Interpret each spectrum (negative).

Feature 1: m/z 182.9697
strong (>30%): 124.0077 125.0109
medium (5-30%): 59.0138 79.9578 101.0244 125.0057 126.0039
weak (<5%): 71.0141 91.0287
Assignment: Fragments with one fitting formula: 59.0138 C2H3O2-. No confident formula. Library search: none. RT 8.8 min. Energy setting: 40.

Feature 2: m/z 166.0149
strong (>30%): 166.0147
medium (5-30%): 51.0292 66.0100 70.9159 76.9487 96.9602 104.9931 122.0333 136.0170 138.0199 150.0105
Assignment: Likely formula C7H5NO4 ([M-H]-, ion C7H4NO4-). RT 3.5 min. Energy setting: 40.

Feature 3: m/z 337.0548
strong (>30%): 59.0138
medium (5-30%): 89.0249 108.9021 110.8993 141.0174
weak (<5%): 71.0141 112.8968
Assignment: Fragments with one fitting formula: 89.0249 C3H5O3-, 59.0138 C2H3O2-. Candidate ion formulas, none certain: C9H14N4O8P-, score 0.09. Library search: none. The spectrum may be mixed. RT 8.4 min. Energy setting: 40.

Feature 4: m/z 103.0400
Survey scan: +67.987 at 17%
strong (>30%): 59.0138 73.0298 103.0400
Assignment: Composition C4H7O3-; not identified further. Estimated probability 1.00. RT 3.1 min. Energy setting: 40.
Peak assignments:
  103.0400: C4H7O3- (precursor)
  73.0298: C3H5O2- (loss of CH2O)
  59.0138: C2H3O2- (loss of C2H4O)

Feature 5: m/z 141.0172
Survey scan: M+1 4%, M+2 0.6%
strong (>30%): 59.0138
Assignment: Best ion formula, uncertain: C4H6NaO4-. Another ion of the same compound would help confirm this. Estimated probability 0.79. RT 8.8 min. Energy setting: 40.
Peak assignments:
  59.0138: C2H3O2- (loss of C2H3NaO2)

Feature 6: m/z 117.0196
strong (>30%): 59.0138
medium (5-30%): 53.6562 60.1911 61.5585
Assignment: Composition C4H5O4-; not identified further. A better scan would help confirm this. Estimated probability 0.98. The spectrum may be mixed. RT 8.6 min. Energy setting: 40.
Peak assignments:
  59.0138: C2H3O2- (loss of C2H2O2)

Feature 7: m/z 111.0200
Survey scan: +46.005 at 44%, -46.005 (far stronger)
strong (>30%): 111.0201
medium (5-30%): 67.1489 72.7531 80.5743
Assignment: Best ion formula, uncertain: C4H3N2O2-. A better scan would help confirm this. RT 3.2 min. Energy setting: 40.

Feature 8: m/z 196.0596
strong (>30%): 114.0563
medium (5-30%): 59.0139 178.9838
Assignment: Fragments with one fitting formula: 114.0563 C5H8NO2-, 59.0139 C2H3O2-. No confident formula. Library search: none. RT 9.0 min. Energy setting: 40.

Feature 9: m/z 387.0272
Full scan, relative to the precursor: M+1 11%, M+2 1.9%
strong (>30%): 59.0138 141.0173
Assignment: Probably not a sample metabolite as such: salt cluster ion, C10H15O10Na4-. Estimated probability 0.95. RT 8.8 min. Energy setting: 40.

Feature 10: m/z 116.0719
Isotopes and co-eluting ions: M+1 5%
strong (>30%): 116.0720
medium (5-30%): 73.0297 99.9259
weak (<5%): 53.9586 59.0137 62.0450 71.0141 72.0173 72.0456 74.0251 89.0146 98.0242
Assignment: Composition C5H10NO2-; not identified further. RT 5.4 min. Energy setting: 40.

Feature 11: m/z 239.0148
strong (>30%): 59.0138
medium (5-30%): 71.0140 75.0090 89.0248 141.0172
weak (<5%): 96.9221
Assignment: Fragments with one fitting formula: 71.0140 C3H3O2-, 59.0138 C2H3O2-. Candidate ion formulas, none certain: C7H12O5PS-, score 0.39. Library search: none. The spectrum may be mixed. RT 8.6 min. Energy setting: 40.

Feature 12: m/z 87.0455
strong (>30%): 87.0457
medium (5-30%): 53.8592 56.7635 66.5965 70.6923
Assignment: Best ion formula, uncertain: C4H7O2-. Possibly formed in the source. The spectrum may be mixed. RT 4.0 min. Energy setting: 40.

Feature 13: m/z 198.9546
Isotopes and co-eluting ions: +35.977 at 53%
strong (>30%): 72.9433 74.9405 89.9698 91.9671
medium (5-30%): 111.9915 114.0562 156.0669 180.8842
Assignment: Reads as inorganic or metal-containing ion. Estimated probability 0.80. RT 7.7 min. Energy setting: 40.

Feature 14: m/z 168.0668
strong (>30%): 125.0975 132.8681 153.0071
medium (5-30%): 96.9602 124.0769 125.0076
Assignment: Fragments with one fitting formula: 124.0769 C7H10NO-. No confident formula. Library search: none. The spectrum may be mixed. RT 3.4 min. Energy setting: 40.

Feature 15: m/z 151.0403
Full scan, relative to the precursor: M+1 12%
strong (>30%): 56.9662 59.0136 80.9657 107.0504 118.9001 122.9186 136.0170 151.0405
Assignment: Likely formula C8H8O3 ([M-H]-, ion C8H7O3-). A better scan would help confirm this. Estimated probability 0.85. RT 5.4 min. Energy setting: 40.
Ranked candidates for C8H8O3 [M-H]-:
  2-Hydroxyphenylacetic acid, O=C(O)Cc1ccccc1O: 32%
  3,3a,7,7a-tetrahydro-1-benzofuran-2,4-dione, O=C1CC2C(=O)C=CCC2O1: 5%
  4-hydroxyphenylacetic acid, O=C(O)Cc1ccc(O)cc1: 3%
  other: 60%
Peak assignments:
  151.0405: C8H7O3- (precursor)
  136.0170: C7H4O3-•
  107.0504: C7H7O- (loss of CO2)
  59.0136: C2H3O2- (loss of C6H4O)

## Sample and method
Sample origin: Mus musculus
Mass spectrometer: Thermo Q Exactive Plus Orbitrap
Sample: material: bone marrow-derived macrophages; treatment: IL-4; genotype: wild type; dose: 20 ng/mL; time: 16 hours; chromatography: HILIC; XBridge Amide (100 x 4.6mm, 3.5um)
Study: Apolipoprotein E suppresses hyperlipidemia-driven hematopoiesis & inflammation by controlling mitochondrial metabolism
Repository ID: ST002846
